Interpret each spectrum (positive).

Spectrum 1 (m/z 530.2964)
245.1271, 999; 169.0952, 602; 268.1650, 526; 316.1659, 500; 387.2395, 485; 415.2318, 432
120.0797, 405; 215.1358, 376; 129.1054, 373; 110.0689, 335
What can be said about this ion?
Ion formula probably C27H40N5O6+. (p = 0.54). Retention 4.1 min.
Fragment ions: 415.2318 = C22H31N4O4+; 268.1650 = C13H22N3O3+; 245.1271 = C14H17N2O2+; 120.0797 = C8H10N+

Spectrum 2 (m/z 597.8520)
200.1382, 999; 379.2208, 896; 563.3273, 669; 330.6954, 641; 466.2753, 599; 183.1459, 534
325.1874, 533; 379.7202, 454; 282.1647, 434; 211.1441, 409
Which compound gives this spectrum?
Unknown. Retention 3.8 min.

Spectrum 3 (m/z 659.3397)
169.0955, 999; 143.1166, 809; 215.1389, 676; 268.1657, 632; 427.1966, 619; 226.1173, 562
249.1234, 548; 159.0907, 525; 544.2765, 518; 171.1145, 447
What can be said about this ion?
Likely formula C32H46N6O9 ([M+H]+, ion C32H47N6O9+). This scan alone may not settle the call. (p = 0.80). Retention 4.3 min.
Fragment ions: 249.1234 = C13H17N2O3+; 226.1173 = C10H16N3O3+; 215.1389 = C10H19N2O3+; 169.0955 = C8H13N2O2+; 159.0907 = C10H11N2+; 143.1166 = C7H15N2O+
Chance of each structure for C32H46N6O9 [M+H]+: 16% CC(NC(=O)C1CCCN1C(=O)C(Cc1ccccc1)NC(=O)C(N)CCC(=O)O)C(=O)NC(C(=O)N1CCCC1C(=O)O)C(C)C (in silico); 84% other

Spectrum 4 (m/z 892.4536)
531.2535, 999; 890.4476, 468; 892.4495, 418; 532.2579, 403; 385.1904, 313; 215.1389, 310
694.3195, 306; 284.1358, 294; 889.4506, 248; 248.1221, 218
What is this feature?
[M+H]+ of C44H61N9O11; a weak lead is CC(C)C(N)C(=O)NC(C(=O)NC(Cc1ccc(O)cc1)C(=O)N1CCCC1C(=O)NC(Cc1c[nH]c2ccccc12)C(=O)NC(C(=O)NC(CCC(N)=O)C(=O)O)C(C)O)C(C)C or something close to it. (p = 0.50). Retention 4.4 min.
Fragment ions: 892.4495 = C44H62N9O11+ precursor; 248.1221 = C9H18N3O5+; 215.1389 = C10H19N2O3+
Chance of each structure for C44H61N9O11 [M+H]+: 40% CC(C)C(N)C(=O)NC(C(=O)NC(Cc1ccc(O)cc1)C(=O)N1CCCC1C(=O)NC(Cc1c[nH]c2ccccc12)C(=O)NC(C(=O)NC(CCC(N)=O)C(=O)O)C(C)O)C(C)C; 6% CC(C)C(N)C(=O)NC(C(=O)NC(Cc1ccc(O)cc1)C(=O)N1CCCC1C(=O)NC(Cc1c[nH]c2ccccc12)C(=O)NC(C(=O)NC(CCC(=O)O)C(N)=O)C(C)O)C(C)C (in silico); 54% other

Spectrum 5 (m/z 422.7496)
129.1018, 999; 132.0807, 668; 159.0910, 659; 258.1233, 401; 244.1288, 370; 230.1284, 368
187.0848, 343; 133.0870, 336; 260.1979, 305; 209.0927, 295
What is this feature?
Low-mass fragments fit 132.0807 C9H10N+. Retention 4.9 min.

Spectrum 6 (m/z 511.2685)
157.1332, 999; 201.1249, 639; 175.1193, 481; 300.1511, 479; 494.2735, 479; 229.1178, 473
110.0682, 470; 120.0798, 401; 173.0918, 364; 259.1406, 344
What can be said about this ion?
Low-mass fragments fit 157.1332 C8H17N2O+, 120.0798 C8H10N+. Commonly read as 120.0798 (phenylalanine immonium), though other structures fit. Retention 4.3 min.

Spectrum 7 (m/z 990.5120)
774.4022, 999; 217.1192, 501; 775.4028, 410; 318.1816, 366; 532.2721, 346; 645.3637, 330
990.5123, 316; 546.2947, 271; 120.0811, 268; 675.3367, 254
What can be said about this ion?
Low-mass fragments fit 120.0811 C8H10N+. Commonly read as 120.0811 (phenylalanine immonium), though other structures fit. Retention 4.6 min.

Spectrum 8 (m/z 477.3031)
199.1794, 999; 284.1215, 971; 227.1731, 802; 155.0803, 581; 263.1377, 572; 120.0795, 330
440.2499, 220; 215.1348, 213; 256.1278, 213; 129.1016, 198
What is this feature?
Low-mass fragments fit 120.0795 C8H10N+. Commonly read as 120.0795 (phenylalanine immonium), though other structures fit. Retention 4.4 min.

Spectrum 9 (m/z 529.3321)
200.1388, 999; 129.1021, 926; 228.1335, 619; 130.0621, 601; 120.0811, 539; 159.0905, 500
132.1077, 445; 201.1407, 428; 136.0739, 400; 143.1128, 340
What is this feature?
Low-mass fragments fit 159.0905 C10H11N2+, 120.0811 C8H10N+. Commonly read as 159.0905 (tryptophan immonium), 120.0811 (phenylalanine immonium), though other structures fit. Retention 4.5 min.

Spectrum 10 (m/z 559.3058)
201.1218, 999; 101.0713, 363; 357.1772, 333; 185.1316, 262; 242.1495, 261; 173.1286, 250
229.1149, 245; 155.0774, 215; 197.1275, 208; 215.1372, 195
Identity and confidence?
Ion formula probably C24H43N6O9+. This scan alone may not settle the call. (p = 0.72). Retention 3.5 min.
Fragment ions: 242.1495 = C11H20N3O3+; 229.1149 = C8H15N5O3+•; 215.1372 = C10H19N2O3+; 201.1218 = C9H17N2O3+; 197.1275 = C10H17N2O2+; 185.1316 = C14H17+; 173.1286 = C8H17N2O2+; 101.0713 = C4H9N2O+

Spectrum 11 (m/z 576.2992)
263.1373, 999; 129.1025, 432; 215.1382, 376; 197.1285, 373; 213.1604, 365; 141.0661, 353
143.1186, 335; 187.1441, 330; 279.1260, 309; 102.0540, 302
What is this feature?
Low-mass fragments fit 102.0540 C4H8NO2+. Retention 3.5 min.

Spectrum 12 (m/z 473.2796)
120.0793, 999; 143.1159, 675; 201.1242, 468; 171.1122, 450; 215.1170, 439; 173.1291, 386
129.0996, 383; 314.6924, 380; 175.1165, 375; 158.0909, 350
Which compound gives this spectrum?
Low-mass fragments fit 158.0909 C6H12N3O2+. Retention 4.2 min.

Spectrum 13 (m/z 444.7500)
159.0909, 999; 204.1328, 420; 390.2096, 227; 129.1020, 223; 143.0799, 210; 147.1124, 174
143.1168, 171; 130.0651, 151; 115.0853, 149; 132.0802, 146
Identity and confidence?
Low-mass fragments fit 132.0802 C9H10N+, 130.0651 C9H8N+, 115.0853 C5H11N2O+. Commonly read as 130.0651 (indole methylene), though other structures fit. Retention 3.8 min.

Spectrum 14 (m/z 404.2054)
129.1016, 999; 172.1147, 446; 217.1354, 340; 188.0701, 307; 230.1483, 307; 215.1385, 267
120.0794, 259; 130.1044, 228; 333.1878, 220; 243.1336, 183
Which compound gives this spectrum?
Unassigned. Retention 3.8 min.

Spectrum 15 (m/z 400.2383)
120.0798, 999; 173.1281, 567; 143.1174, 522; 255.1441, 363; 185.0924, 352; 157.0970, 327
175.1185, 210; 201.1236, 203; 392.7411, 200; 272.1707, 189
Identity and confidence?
Low-mass fragments fit 120.0798 C8H10N+. Commonly read as 120.0798 (phenylalanine immonium), though other structures fit. Retention 4.0 min.

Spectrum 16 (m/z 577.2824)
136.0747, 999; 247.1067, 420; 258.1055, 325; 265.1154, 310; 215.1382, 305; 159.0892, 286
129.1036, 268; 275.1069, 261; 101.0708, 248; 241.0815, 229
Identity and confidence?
Low-mass fragments fit 101.0708 C4H9N2O+. Retention 3.7 min.

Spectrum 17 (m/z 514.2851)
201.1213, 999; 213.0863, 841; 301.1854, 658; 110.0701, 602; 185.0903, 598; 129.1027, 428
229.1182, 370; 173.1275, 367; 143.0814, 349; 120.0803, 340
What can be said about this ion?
Low-mass fragments fit 120.0803 C8H10N+, 110.0701 C5H8N3+. Commonly read as 120.0803 (phenylalanine immonium), 110.0701 (histidine immonium), though other structures fit. Retention 4.7 min.

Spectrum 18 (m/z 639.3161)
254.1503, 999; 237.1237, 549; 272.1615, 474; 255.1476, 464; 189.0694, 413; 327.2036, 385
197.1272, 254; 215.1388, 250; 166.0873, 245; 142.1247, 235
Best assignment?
Likely formula C29H46N6O8S ([M+H]+, ion C29H47N6O8S+). (p = 0.81). Retention 4.3 min.
Fragment ions: 215.1388 = C10H19N2O3+; 197.1272 = C10H17N2O2+

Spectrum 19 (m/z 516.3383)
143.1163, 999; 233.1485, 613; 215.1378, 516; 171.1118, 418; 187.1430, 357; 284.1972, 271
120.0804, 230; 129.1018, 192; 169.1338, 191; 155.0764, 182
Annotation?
Likely formula C24H45N5O7 ([M+H]+, ion C24H46N5O7+). This scan alone may not settle the call. (p = 0.91). Retention 4.8 min.
Fragment ions: 233.1485 = C10H21N2O4+; 215.1378 = C10H19N2O3+; 187.1430 = C9H19N2O2+; 171.1118 = C8H15N2O2+; 143.1163 = C7H15N2O+; 120.0804 = C8H10N+

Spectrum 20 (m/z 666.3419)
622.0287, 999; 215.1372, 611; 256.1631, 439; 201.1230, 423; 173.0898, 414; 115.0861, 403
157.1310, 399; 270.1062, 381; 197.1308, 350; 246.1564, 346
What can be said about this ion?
Low-mass fragments fit 115.0861 C5H11N2O+. Retention 3.6 min.

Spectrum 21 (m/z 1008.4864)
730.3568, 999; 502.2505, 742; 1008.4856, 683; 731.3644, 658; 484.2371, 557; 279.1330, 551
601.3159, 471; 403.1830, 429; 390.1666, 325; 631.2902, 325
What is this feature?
Ion formula probably C45H70N9O17+. (p = 0.69). Retention 3.7 min.

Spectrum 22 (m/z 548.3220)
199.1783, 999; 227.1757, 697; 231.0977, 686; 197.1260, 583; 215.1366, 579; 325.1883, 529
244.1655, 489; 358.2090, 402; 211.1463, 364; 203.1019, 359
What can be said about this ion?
Ion formula probably C27H50NO8S+. The call may need more than this one scan. Some main peaks are unassigned, so the spectrum may be mixed. Retention 3.6 min.

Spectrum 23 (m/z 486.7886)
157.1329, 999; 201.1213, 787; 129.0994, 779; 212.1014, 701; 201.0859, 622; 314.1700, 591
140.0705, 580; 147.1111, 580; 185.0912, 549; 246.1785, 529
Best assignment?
Low-mass fragments fit 147.1111 C6H15N2O2+, 140.0705 C7H10NO2+. Retention 4.0 min.

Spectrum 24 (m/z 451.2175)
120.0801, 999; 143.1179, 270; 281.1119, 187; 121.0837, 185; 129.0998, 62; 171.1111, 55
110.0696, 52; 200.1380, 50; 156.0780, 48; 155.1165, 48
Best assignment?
Likely formula C21H30N4O7 ([M+H]+, ion C21H31N4O7+). (p = 0.76). Retention 3.9 min.
Fragment ions: 281.1119 = C13H17N2O5+; 200.1380 = C9H18N3O2+; 171.1111 = C8H15N2O2+; 155.1165 = C8H15N2O+; 143.1179 = C7H15N2O+; 120.0801 = C8H10N+; 110.0696 = C5H8N3+

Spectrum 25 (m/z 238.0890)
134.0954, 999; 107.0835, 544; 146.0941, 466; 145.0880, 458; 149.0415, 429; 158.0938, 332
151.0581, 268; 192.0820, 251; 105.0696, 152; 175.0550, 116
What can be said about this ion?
Ion formula probably C12H16NO2S+. The call may need more than this one scan. (p = 0.66). Retention 4.2 min.
Fragment ions: 192.0820 = C11H14NS+ loss of CH2O2; 149.0415 = C9H9S+ loss of C3H7NO2; 145.0880 = C10H11N+•; 134.0954 = C9H12N+; 105.0696 = C8H9+
Chance of each structure for C12H15NO2S [M+H]+: 10% 2-(3,4-dimethylphenyl)-1,3-thiazolidine-4-carboxylic acid, Cc1ccc(C2NC(C(=O)O)CS2)cc1C; 10% 2-(3,5-dimethylphenyl)-1,3-thiazolidine-4-carboxylic acid, Cc1cc(C)cc(C2NC(C(=O)O)CS2)c1; 80% other

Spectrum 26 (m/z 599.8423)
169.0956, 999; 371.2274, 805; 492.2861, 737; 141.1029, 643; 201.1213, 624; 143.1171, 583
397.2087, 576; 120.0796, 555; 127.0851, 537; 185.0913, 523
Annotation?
Low-mass fragments fit 120.0796 C8H10N+. Commonly read as 120.0796 (phenylalanine immonium), though other structures fit. Retention 3.9 min.

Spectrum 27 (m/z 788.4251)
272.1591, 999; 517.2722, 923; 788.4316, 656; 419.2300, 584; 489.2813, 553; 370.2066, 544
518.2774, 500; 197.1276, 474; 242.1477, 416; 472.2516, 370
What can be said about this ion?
Ion formula probably C37H58N9O10+. (p = 0.53). Retention 4.6 min.
Fragment ions: 788.4316 = C37H58N9O10+ precursor; 242.1477 = C11H20N3O3+; 197.1276 = C10H17N2O2+

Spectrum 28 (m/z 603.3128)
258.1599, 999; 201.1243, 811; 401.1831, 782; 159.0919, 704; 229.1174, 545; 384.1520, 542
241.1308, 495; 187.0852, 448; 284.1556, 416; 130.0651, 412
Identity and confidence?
Ion formula probably C29H43N6O8+. (p = 0.54). Retention 4.2 min.
Fragment ions: 401.1831 = C22H27NO6+•; 384.1520 = C20H22N3O5+; 284.1556 = C8H22N5O6+; 201.1243 = C12H15N3+•; 187.0852 = C11H11N2O+; 159.0919 = C10H11N2+; 130.0651 = C9H8N+

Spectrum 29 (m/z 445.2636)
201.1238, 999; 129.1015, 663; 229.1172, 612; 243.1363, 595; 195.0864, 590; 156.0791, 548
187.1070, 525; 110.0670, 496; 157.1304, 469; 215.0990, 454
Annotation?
Likely formula C20H36N4O7 ([M+H]+, ion C20H37N4O7+). This scan alone may not settle the call. (p = 0.82). Retention 3.5 min.
Fragment ions: 243.1363 = C16H19O2+; 229.1172 = C10H17N2O4+; 201.1238 = C12H15N3+•; 187.1070 = C8H15N2O3+; 156.0791 = C11H10N+

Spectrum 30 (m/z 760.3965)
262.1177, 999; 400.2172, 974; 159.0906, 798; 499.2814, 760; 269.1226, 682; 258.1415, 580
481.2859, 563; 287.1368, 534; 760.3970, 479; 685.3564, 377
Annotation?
Low-mass fragments fit 159.0906 C10H11N2+. Commonly read as 159.0906 (tryptophan immonium), though other structures fit. Retention 4.4 min.

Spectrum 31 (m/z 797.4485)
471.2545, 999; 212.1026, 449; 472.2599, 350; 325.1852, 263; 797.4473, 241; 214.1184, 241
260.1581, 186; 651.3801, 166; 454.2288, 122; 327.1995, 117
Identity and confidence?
Ion formula probably C35H61N10O11+. (p = 0.75). Retention 4.1 min.
Fragment ions: 797.4473 = C35H61N10O11+ precursor; 214.1184 = C9H16N3O3+; 212.1026 = C9H14N3O3+

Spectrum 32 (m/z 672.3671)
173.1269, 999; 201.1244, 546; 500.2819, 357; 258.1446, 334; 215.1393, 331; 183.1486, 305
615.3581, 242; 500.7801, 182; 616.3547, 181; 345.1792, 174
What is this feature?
No annotation. Retention 4.6 min.

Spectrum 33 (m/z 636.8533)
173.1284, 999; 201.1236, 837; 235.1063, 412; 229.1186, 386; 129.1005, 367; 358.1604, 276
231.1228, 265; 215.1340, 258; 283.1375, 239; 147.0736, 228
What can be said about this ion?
Unknown. Retention 4.3 min.

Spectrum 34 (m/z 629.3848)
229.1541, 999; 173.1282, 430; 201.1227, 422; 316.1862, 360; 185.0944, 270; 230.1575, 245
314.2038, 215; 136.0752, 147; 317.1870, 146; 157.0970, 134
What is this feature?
Ion formula probably C29H53N6O9+. (p = 0.74). Retention 4.8 min.
Fragment ions: 229.1541 = C11H21N2O3+; 201.1227 = C9H17N2O3+; 185.0944 = C13H13O+; 173.1282 = C8H17N2O2+; 157.0970 = C7H13N2O2+; 136.0752 = C8H10NO+

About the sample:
Sample origin: Mus musculus
Instrument: maXis
Preparation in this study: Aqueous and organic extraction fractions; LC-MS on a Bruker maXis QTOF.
Extract: aqueous
Project: Mouse dataset
Tags: Mouse
